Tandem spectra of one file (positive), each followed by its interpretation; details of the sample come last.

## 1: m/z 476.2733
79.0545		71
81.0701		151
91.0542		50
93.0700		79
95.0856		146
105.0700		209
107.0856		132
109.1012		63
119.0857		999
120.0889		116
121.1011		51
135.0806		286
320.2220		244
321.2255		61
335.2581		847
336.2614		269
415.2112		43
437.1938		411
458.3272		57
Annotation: Small ions: 135.0806 C9H11O+, 121.1011 C9H13+, 119.0857 C9H11+, 109.1012 C8H13+, 107.0856 C8H11+, 105.0700 C8H9+, 95.0856 C7H11+, 93.0700 C7H9+, 91.0542 C7H7+, 81.0701 C6H9+, 79.0545 C6H7+. Elutes at 4.8 min.

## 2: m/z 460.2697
107.0857		51 C8H11+
119.0857		999 C9H11+
120.0890		110
135.0806		233 C9H11O+
415.2115		42 C24H31O6+ (C2H7N lost)
Annotation: Ion C26H38NO6+, likely [M+NH4]+ of C26H34O6; structure open. This scan alone may not settle the call. Estimated probability 0.75. Elutes at 4.8 min.

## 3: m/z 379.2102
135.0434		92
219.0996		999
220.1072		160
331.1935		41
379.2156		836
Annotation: Tentative formulas, best first: C19H32NaO6+ 0.09. Elutes at 4.7 min.

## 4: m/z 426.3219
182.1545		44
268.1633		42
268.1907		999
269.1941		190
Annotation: Tentative formulas, best first: C24H44NO5+ 0.70. Under C24H44NO5+: assigned ions: 268.1907 C15H26NO3+, 182.1545 C11H20NO+. Elutes at 4.7 min.

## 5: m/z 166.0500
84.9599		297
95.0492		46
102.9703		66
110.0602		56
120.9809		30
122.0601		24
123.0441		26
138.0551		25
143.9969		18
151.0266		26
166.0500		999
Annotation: Likely calcium adduct ion: CaC2H12N3O3+. Estimated probability 0.59. Elutes at 4.8 min.

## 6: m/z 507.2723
79.0544		91 C6H7+
81.0701		249 C6H9+
91.0543		54 C7H7+
93.0701		138 C7H9+
95.0857		251 C7H11+
98.9842		72 H4O4P+
105.0700		59 C8H9+
107.0856		99 C8H11+
109.1013		117 C8H13+
119.0856		54 C9H11+
121.1013		101 C9H13+
133.1012		48 C10H13+
135.1170		70 C10H15+
335.2199		41
335.2581		999 C21H35O3+ (C3H9O6P lost)
336.2617		311
Annotation: Likely the lipid LPG 18:3 (C24H43O9P, [M+H]+). Estimated probability 0.87. Elutes at 4.9 min.

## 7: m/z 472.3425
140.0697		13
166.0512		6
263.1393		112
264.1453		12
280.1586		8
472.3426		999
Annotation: Ion formula probably C29H46NO4+. Elutes at 4.8 min.

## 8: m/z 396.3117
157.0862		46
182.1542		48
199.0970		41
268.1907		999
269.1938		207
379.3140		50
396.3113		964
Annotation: Tentative formulas, best first: C23H42NO4+ 0.80. Under C23H42NO4+: fragments: 268.1907 C15H26NO3+, 199.0970 C10H15O4+, 182.1542 C11H20NO+, 157.0862 C8H13O3+. Elutes at 4.7 min.

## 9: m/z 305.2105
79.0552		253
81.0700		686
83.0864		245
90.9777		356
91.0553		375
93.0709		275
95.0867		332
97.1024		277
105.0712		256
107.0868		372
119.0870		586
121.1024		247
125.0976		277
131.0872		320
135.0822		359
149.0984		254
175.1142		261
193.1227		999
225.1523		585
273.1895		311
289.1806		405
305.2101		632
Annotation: The ion is C19H29O3+. This scan alone may not settle the call. Elutes at 4.7 min.

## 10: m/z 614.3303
81.0702		126 C6H9+
83.0858		57 C6H11+
95.0857		126 C7H11+
97.1013		43 C7H13+
109.1013		66 C8H13+
123.1169		44 C9H15+
133.1030		40
337.2738		999 C21H37O3+
338.2773		297
Annotation: Tentatively the lipid LPI 18:2 (C27H49O12P, [M+NH4]+). Estimated probability 0.59. Elutes at 4.9 min.

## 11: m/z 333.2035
79.0551		22 C6H7+
81.0701		56 C6H9+
91.0553		21 C7H7+
93.0701		37 C7H9+
95.0857		65 C7H11+
105.0701		25 C8H9+
107.0868		21
109.1014		38 C8H13+
119.0863		8 C9H11+
121.1016		34 C9H13+
131.0874		14
133.1014		24 C10H13+
135.1173		36 C10H15+ (C8H15NaO4 lost)
147.1187		8
149.1341		13
159.1185		8
161.1347		14
173.1340		8
235.1349		15
251.1297		14
261.2250		16
333.2036		999 C18H30NaO4+ (precursor)
Annotation: Ion formula probably C18H30NaO4+. Estimated probability 0.56. Elutes at 4.8 min.

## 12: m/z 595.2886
79.0545		87 C6H7+
81.0701		237 C6H9+
91.0553		44 C7H7+
93.0700		141 C7H9+
95.0856		218 C7H11+
105.0701		42 C8H9+
107.0856		84 C8H11+
109.1013		106 C8H13+
119.0856		45 C9H11+
121.1028		85
133.1030		42
135.1170		53 C10H15+
335.2581		999 C21H35O3+
336.2614		265
Annotation: Likely the lipid LPI 18:3 (C27H47O12P, [M+H]+). Estimated probability 0.73. Elutes at 4.7 min.

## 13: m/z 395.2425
81.0707		22 C6H9+
87.0449		18 C4H7O2+
95.0868		22
104.0708		41
119.0867		21
133.0667		36
239.1257		79 C11H20NaO4+ (C9H16O2 lost)
349.2422		21
361.2050		34
377.1866		22
377.2304		433 C20H34NaO5+ (H2O lost)
378.2338		134
379.3145		49
395.2405		999 C20H36NaO6+ (precursor)
Annotation: Ion C20H36NaO6+, likely [M+Na]+ of C20H36O6; structure open. This scan alone may not settle the call. Estimated probability 0.70. Elutes at 4.9 min.

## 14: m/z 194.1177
79.0546		35 C6H7+ (C5H9NO2 lost)
81.0701		80 C6H9+ (C5H7NO2 lost)
93.0700		67 C7H9+ (C4H7NO2 lost)
95.0492		662 C6H7O+ (C5H9NO lost)
107.0491		43 C7H7O+ (C4H9NO lost)
113.9638		126
121.0285		62 C7H5O2+ (C4H11N lost)
123.0805		97 C8H11O+ (C3H5NO lost)
131.9745		70
135.0442		507 C8H7O2+ (C3H9N lost)
135.1169		35 C10H15+ (CHNO2 lost)
136.0476		52
149.0599		216 C9H9O2+ (C2H7N lost)
150.0550		173 C8H8NO2+ (C3H8 lost)
166.0502		39
167.0705		845
168.0746		34
178.0500		250
194.1177		999 C11H16NO2+ (precursor)
Annotation: The ion is C11H16NO2+. Estimated probability 0.97. Elutes at 4.9 min.

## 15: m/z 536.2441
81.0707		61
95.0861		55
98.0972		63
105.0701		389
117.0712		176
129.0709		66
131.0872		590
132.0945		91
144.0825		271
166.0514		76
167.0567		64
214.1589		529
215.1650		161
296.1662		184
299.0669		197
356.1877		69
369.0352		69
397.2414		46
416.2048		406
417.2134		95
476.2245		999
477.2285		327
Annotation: Neutral losses: C2H4O2 to 476.2245. Small ions: 105.0701 C8H9+, 98.0972 C6H12N+, 95.0861 C7H11+, 81.0707 C6H9+. Elutes at 4.7 min.

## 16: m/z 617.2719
81.0702		90 C6H9+
93.0706		42 C7H9+
95.0857		82 C7H11+
105.0713		58
119.0871		51
121.1025		46
161.0621		126
193.0888		67
203.0558		65 C8H11O6+
265.0107		43
282.9905		47
283.0188		999 C6H13NaO9P+
284.0225		90
335.2575		223
336.2656		47
617.2708		135 C27H47NaO12P+ (precursor)
Annotation: Tentatively the lipid LPI 18:3 (C27H47O12P, [M+Na]+). Estimated probability 0.63. Elutes at 4.7 min.

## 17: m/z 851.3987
437.1938		999 C24H30NaO6+
438.1972		293
575.5042		108
Annotation: Ion formula probably C48H60NaO12+. Estimated probability 0.79. Elutes at 4.8 min.

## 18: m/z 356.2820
79.0545		172 C6H7+
81.0702		259 C6H9+
90.9769		354
91.0551		123 C7H7+
93.0703		227 C7H9+
95.0501		124 C6H7O+
95.0868		157
97.0649		999 C6H9O+
105.0711		128
107.0858		164 C8H11+
109.1022		106 C8H13+
115.0767		190
121.1027		153
124.0881		107
131.0872		118
133.1013		193 C10H13+
149.1348		122
159.1195		108
220.9349		260
273.1893		141
288.9263		129
326.1802		103
Annotation: Ion C20H38NO4+, likely [M+NH4]+ of C20H34O4; structure open. This scan alone may not settle the call. Estimated probability 0.76. Elutes at 4.7 min.

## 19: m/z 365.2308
79.0553		16
81.0708		20 C6H9+
93.0708		8 C7H9+
95.0866		22 C7H11+
97.1024		19
99.0814		23 C6H11O+
107.0867		18
109.1024		21
121.1023		8 C9H13+
125.0979		18
133.1025		9
209.1160		27 C10H18NaO3+ (C9H16O2 lost)
275.2043		16
293.2109		174 C18H29O3+ (CH5NaO2 lost)
365.2303		999 C19H34NaO5+ (precursor)
Annotation: Ion C19H34NaO5+, likely [M+Na]+ of C19H34O5; structure open. Another ion of the same compound would help confirm this. Estimated probability 0.90. Elutes at 4.9 min.

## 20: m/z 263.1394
81.0700		30 C6H9+ (C8H10N2O3 lost)
93.0708		28 C7H9+ (C7H10N2O3 lost)
95.0858		30 C7H11+ (C7H8N2O3 lost)
98.0976		28
107.0867		19
109.1025		22
110.0613		21
121.1025		22
135.1182		16
138.0551		59 C7H8NO2+ (C7H11NO lost)
149.1335		11 C11H17+ (C3H2N2O3 lost)
150.1379		19
166.0501		258 C8H8NO3+ (C6H11N lost)
167.0553		22
193.0608		38 C9H9N2O3+ (C5H10 lost)
219.1529		21
244.2184		19
263.1393		999 C14H19N2O3+ (precursor)
Annotation: Ion C14H19N2O3+, likely [M+H]+ of C14H18N2O3; structure open. This scan alone may not settle the call. Estimated probability 0.84. Elutes at 4.8 min.

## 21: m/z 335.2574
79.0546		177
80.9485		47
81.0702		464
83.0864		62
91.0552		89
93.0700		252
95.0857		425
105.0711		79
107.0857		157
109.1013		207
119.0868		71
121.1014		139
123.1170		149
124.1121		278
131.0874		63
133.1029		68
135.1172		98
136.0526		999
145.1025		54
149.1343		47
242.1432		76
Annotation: Small ions: 135.1172 C10H15+, 124.1121 C8H14N+, 123.1170 C9H15+, 121.1014 C9H13+, 109.1013 C8H13+, 107.0857 C8H11+, 95.0857 C7H11+, 93.0700 C7H9+, 83.0864 C6H11+, 81.0702 C6H9+, 79.0546 C6H7+. Elutes at 4.7 min.

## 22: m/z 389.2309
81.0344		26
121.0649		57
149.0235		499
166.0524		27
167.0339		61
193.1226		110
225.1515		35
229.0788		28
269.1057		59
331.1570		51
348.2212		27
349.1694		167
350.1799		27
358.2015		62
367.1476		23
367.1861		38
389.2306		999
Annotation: Small ions: 121.0649 C8H9O+, 81.0344 C5H5O+. Elutes at 4.6 min.

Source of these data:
Source: Zea mays
MS platform: Q-Exactive
Preparation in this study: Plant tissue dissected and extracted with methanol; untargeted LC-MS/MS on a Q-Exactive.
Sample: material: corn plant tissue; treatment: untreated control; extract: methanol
Dataset: Corn-Bacillus Interaction V
